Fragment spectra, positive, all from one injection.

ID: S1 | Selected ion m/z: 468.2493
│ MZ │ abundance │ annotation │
│ 145.0320 │ 11 │  │
│ 147.0478 │ 19 │  │
│ 177.0574 │ 35 │  │
│ 204.1038 │ 12 │  │
│ 234.1140 │ 9 │ C13H16NO3+ │
│ 292.2037 │ 19 │  │
│ 293.2055 │ 4 │  │
│ 305.1878 │ 4 │  │
│ 322.2133 │ 15 │ C17H28N3O3+ │
│ 468.2505 │ 100 │ precursor │
Assignment: Tentatively COc1cc(C=CC(=O)NCCCCN(CCCN)C(=O)C=Cc2ccc(O)cc2)ccc1O or a related isomer (C26H33N3O5, [M+H]+). Likely class: Cinnamic acids and derivatives. It comes off at 170 s.
Possible structures for C26H33N3O5 [M+H]+ (probability): COc1cc(C=CC(=O)NCCCCN(CCCN)C(=O)C=Cc2ccc(O)cc2)ccc1O: 0.12; COc1cc(C=CC(=O)NCCCCNCCCNC(=O)C=Cc2ccc(O)cc2)ccc1O: 0.11; COc1cc(C=CC(=O)N(CCCCN)CCCNC(=O)C=Cc2ccc(O)cc2)ccc1O: 0.10; COc1cc(C=CC(=O)NCCCNCCCCNC(=O)C=Cc2ccc(O)cc2)ccc1O: 0.05; none of these: 0.62

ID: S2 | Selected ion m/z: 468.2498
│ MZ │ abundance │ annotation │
│ 145.0319 │ 9 │  │
│ 147.0476 │ 16 │  │
│ 177.0575 │ 25 │  │
│ 204.1038 │ 11 │  │
│ 234.1140 │ 9 │ C13H16NO3+ │
│ 275.1776 │ 5 │  │
│ 292.2030 │ 18 │ C16H26N3O2+ │
│ 322.2137 │ 14 │ C17H28N3O3+ │
│ 323.2153 │ 4 │  │
│ 468.2494 │ 100 │ precursor │
Assignment: Tentatively COc1cc(C=CC(=O)NCCCCN(CCCN)C(=O)C=Cc2ccc(O)cc2)ccc1O or a related isomer (C26H33N3O5, [M+H]+). Likely class: Cinnamic acids and derivatives. It comes off at 171 s.
Possible structures for C26H33N3O5 [M+H]+ (probability): COc1cc(C=CC(=O)NCCCCN(CCCN)C(=O)C=Cc2ccc(O)cc2)ccc1O: 0.12; COc1cc(C=CC(=O)NCCCCNCCCNC(=O)C=Cc2ccc(O)cc2)ccc1O: 0.11; COc1cc(C=CC(=O)N(CCCCN)CCCNC(=O)C=Cc2ccc(O)cc2)ccc1O: 0.10; COc1cc(C=CC(=O)NCCCNCCCCNC(=O)C=Cc2ccc(O)cc2)ccc1O: 0.05; none of these: 0.62

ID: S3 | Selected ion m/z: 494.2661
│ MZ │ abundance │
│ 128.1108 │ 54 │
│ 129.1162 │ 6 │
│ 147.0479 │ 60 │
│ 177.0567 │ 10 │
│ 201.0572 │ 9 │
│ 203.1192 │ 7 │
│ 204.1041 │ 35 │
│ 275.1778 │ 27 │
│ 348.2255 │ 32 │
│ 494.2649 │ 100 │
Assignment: Ion C28H36N3O5+, likely [M+H]+ of C28H35N3O5; structure open. It comes off at 171 s.

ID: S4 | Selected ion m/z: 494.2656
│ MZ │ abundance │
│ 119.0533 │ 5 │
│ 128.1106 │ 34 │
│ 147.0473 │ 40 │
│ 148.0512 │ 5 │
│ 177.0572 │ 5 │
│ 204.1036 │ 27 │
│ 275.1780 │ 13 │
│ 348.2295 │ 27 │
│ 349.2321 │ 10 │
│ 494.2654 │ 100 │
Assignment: Ion C28H36N3O5+, likely [M+H]+ of C28H35N3O5; structure open. It comes off at 172 s.

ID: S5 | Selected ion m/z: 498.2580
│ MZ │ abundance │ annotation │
│ 128.1103 │ 8 │  │
│ 145.0316 │ 15 │  │
│ 147.0469 │ 16 │  │
│ 177.0571 │ 52 │  │
│ 234.1143 │ 19 │ C13H16NO3+ │
│ 322.2124 │ 31 │ C17H28N3O3+ │
│ 349.2322 │ 13 │  │
│ 495.2711 │ 51 │  │
│ 496.2693 │ 18 │  │
│ 498.2593 │ 100 │ precursor │
Assignment: Tentatively Di-feruloyl-spermidine, COc1cc(C=CC(=O)NCCCCNCCCNC(=O)C=Cc2ccc(O)c(OC)c2)ccc1O or a related isomer (C27H35N3O6, [M+H]+). It comes off at 173 s.

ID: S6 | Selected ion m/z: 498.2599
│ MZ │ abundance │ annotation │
│ 145.0325 │ 17 │  │
│ 177.0573 │ 51 │  │
│ 178.0594 │ 6 │  │
│ 234.1131 │ 18 │ C13H16NO3+ │
│ 305.1897 │ 6 │ C22H25O+ │
│ 322.2155 │ 26 │ C22H28NO+ │
│ 323.2243 │ 7 │  │
│ 495.2680 │ 14 │  │
│ 496.2723 │ 6 │  │
│ 498.2613 │ 100 │ precursor │
Assignment: [M+H]+ of C27H35N3O6; best candidate, uncertain: Di-feruloyl-spermidine, COc1cc(C=CC(=O)NCCCCNCCCNC(=O)C=Cc2ccc(O)c(OC)c2)ccc1O. A better scan would help confirm this. It comes off at 174 s.
Possible structures for C27H35N3O6 [M+H]+ (probability): Di-feruloyl-spermidine, COc1cc(C=CC(=O)NCCCCNCCCNC(=O)C=Cc2ccc(O)c(OC)c2)ccc1O: 0.52; COc1cc(C=CC(=O)NCCCCN(CCCN)C(=O)C=Cc2ccc(O)c(OC)c2)ccc1O: 0.13; COc1cc(C=CC(=O)NCCCN(CCCCN)C(=O)C=Cc2ccc(O)c(OC)c2)ccc1O: 0.10; COc1cc(C=CC(=O)N(CCCCNCCCN)C(=O)C=Cc2ccc(O)c(OC)c2)ccc1O: 0.04; none of these: 0.21

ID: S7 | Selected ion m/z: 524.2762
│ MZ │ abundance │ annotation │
│ 128.1103 │ 21 │  │
│ 145.0303 │ 22 │  │
│ 147.0482 │ 16 │  │
│ 149.0620 │ 9 │  │
│ 177.0581 │ 50 │  │
│ 204.1027 │ 10 │ C12H14NO2+ │
│ 234.1142 │ 14 │ C13H16NO3+ │
│ 348.2287 │ 18 │ C19H30N3O3+ │
│ 441.2041 │ 9 │  │
│ 524.2762 │ 100 │ precursor │
Assignment: Ion formula probably C29H38N3O6+. It comes off at 175 s.

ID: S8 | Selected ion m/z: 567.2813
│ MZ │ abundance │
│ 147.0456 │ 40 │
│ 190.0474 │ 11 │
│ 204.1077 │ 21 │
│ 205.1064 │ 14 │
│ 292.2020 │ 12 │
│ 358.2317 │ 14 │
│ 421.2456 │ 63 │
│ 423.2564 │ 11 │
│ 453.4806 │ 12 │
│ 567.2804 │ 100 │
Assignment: Ion formula probably C30H39N4O7+. A better scan would help confirm this. It comes off at 177 s.

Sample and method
Source: Homo sapiens
Mass spectrometer: impact
Preparation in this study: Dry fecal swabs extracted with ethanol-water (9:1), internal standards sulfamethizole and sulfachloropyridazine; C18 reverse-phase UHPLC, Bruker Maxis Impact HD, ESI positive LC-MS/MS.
Sample metadata: method: C18 reverse phase, ESI positive, Maxis Impact HD; time: day 12; extract: ethanol-water (9:1); material: feces; clinical group: healthy
Dataset: Malawi Legume Study
